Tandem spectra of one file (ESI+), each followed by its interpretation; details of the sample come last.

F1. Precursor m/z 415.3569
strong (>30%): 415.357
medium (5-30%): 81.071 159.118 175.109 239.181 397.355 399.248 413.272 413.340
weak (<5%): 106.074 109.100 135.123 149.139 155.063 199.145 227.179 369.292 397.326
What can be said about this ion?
Composition C28H47O2+; not identified further. This scan alone may not settle the call. Elutes at 8.3 min.

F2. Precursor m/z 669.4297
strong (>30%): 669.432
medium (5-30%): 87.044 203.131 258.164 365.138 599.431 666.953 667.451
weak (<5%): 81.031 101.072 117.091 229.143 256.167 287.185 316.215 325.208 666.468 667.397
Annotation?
Fragments with one fitting formula: 87.044 C4H7O2+. Elutes at 8.3 min.

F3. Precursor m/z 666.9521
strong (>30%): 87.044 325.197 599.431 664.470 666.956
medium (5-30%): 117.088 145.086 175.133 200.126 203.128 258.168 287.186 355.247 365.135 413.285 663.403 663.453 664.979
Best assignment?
Fragments with one fitting formula: 145.086 C7H13O3+, 87.044 C4H7O2+. Elutes at 8.3 min.

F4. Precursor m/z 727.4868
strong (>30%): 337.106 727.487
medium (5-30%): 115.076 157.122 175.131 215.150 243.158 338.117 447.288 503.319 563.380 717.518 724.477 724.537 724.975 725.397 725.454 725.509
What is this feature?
Fragments with one fitting formula: 115.076 C6H11O2+. Elutes at 8.3 min.

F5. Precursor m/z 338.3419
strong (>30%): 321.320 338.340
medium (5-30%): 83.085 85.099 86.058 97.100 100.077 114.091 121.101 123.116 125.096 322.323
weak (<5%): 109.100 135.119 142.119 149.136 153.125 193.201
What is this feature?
Composition C22H44NO+; not identified further. Elutes at 8.3 min.

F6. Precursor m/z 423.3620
strong (>30%): 327.269 [C23H35O+ (C7H12 lost)] 423.363 [precursor]
medium (5-30%): 95.086 [C7H11+] 107.086 [C8H11+] 109.101 [C8H13+] 121.102 123.118 133.101 [C10H13+] 135.115 145.101 [C11H13+] 147.116 [C11H15+] 175.146 193.155 205.154 205.196 217.198 219.172 339.268 [C24H35O+ (C6H12 lost)]
What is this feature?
Composition C30H47O+; not identified further. This scan alone may not settle the call. Elutes at 8.3 min.

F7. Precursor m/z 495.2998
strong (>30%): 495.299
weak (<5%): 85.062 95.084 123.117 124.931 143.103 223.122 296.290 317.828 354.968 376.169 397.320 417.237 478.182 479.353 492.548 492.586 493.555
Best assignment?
Composition C29H45NaO3P+; not identified further. Another ion of the same compound would help confirm this. Elutes at 8.3 min.

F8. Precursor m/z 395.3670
strong (>30%): 395.367 [precursor]
medium (5-30%): 81.069 [C6H9+] 133.102 [C10H13+] 145.101 [C11H13+] 147.117 [C11H15+] 159.117 [C12H15+]
weak (<5%): 85.100 [C6H13+] 95.085 [C7H11+] 97.101 [C7H13+] 105.071 [C8H9+] 109.101 [C8H13+] 111.117 [C8H15+] 131.085 [C10H11+] 157.100 [C12H13+] 173.132 [C13H17+] 199.148 [C15H19+] 213.163 [C16H21+] 241.196
Which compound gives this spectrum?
Tentative composition C29H47+. Likely class: Steroids and steroid derivatives. Elutes at 8.4 min.
Candidates, with the chance of each: Ikshusterol, CCC(CCC(C)C1CCC2C3C(O)C=C4CC(O)CCC4(C)C3CCC12C)C(C)C as [M+H-2H2O]+, p=0.19; Stigmast-4-ene-3,6-diol, CCC(CCC(C)C1CCC2C3CC(O)C4=CC(O)CCC4(C)C3CCC12C)C(C)C as [M+H-2H2O]+, p=0.04; CCC(CCC(C)C1CCC2C3C=CC4=CC=CCC4(C)C3CCC12C)C(C)C as [M+H]+, p=0.04; other, p=0.73

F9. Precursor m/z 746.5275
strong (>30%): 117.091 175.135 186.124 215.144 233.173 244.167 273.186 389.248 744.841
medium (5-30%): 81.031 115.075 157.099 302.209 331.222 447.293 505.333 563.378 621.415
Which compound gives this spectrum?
Fragments with one fitting formula: 117.091 C6H13O2+, 115.075 C6H11O2+. Elutes at 8.4 min.

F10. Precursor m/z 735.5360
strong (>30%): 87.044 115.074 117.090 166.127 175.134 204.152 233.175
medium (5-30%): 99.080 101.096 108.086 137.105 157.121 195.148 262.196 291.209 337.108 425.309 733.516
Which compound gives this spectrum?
Fragments with one fitting formula: 101.096 C6H13O+, 87.044 C4H7O2+. Elutes at 8.4 min.

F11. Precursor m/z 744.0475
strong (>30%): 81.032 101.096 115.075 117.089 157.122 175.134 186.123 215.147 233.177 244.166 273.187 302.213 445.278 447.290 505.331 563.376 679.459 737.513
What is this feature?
Fragments with one fitting formula: 157.122 C9H17O2+, 101.096 C6H13O+. Elutes at 8.4 min.

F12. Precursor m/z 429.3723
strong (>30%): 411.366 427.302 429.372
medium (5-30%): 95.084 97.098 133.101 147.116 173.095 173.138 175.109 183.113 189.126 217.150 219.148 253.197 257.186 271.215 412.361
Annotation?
Tentative composition C29H49O2+. Elutes at 8.5 min.

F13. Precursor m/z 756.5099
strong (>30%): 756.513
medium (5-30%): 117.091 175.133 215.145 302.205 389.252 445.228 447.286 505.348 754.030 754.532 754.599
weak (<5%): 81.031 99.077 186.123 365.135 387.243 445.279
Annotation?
Fragments with one fitting formula: 117.091 C6H13O2+. Elutes at 8.5 min.

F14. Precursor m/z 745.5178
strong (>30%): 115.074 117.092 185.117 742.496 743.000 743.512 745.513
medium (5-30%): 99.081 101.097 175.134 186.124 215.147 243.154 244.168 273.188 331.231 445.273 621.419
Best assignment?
No confident match or formula. Elutes at 8.5 min.

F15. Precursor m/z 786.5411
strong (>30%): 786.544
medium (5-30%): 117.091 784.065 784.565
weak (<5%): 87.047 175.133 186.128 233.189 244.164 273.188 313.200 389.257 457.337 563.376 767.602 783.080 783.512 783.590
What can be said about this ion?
Tentative composition C46H77NO7P+. This scan alone may not settle the call. Elutes at 8.5 min.

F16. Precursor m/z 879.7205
strong (>30%): 451.353 [C29H48NaO2+]
medium (5-30%): 117.093 264.269 429.368 [C27H50NaO2+] 451.298 452.355 469.364 [C29H50NaO3+] 470.363 471.370 518.493 534.382 536.499 537.503 554.522 860.630 861.622 876.616 879.721 [precursor]
Annotation?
Tentative composition C58H96NaO4+. Elutes at 8.5 min.

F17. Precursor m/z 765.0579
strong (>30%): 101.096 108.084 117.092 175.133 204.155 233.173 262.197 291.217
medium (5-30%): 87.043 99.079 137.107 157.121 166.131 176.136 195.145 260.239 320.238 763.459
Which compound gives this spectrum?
Fragments with one fitting formula: 137.107 C8H13N2+. Elutes at 8.5 min.

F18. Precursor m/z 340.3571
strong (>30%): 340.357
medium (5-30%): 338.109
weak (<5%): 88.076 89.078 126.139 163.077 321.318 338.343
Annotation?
Composition C22H46NO+; not identified further. This scan alone may not settle the call. Elutes at 8.6 min.

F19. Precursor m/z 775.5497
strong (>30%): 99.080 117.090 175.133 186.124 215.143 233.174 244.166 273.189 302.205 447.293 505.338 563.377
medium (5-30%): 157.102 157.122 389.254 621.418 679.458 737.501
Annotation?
Fragments with one fitting formula: 157.122 C9H17O2+, 157.102 C12H13+, 99.080 C6H11O+. Elutes at 8.6 min.

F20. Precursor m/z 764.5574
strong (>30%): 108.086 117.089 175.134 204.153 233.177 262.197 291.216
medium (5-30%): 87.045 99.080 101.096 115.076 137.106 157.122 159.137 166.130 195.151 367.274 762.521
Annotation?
Tentative composition C44H79NO7P+. This scan alone may not settle the call. Elutes at 8.6 min.

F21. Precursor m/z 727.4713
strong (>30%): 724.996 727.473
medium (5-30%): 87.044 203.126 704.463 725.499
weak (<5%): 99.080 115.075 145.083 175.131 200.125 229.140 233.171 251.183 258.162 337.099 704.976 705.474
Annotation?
Fragments with one fitting formula: 115.075 C6H11O2+, 87.044 C4H7O2+. Elutes at 8.6 min.

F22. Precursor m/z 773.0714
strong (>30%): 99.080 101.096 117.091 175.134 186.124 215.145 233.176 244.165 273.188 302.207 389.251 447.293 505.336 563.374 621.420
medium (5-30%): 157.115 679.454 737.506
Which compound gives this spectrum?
Fragments with one fitting formula: 101.096 C6H13O+. Elutes at 8.6 min.

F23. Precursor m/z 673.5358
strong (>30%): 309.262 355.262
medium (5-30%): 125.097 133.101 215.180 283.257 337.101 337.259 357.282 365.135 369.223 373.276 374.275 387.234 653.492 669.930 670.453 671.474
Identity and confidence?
Fragments with one fitting formula: 133.101 C10H13+, 125.097 C8H13O+. Elutes at 8.6 min.

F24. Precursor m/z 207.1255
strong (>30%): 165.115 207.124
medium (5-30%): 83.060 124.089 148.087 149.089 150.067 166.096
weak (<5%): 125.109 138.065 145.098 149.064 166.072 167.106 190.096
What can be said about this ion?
Mass differences fit C2H2O to 165.115. Fragments with one fitting formula: 148.087 C8H10N3+, 83.060 C4H7N2+. Elutes at 8.6 min.

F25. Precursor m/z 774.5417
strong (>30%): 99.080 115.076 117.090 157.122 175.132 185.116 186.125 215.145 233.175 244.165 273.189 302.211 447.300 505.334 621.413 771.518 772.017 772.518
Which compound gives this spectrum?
Fragments with one fitting formula: 157.122 C9H17O2+, 99.080 C6H11O+. Elutes at 8.6 min.

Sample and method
Sample origin: Homo sapiens
Instrument: maXis
Run details: material: feces
Study: Danone fermentation study
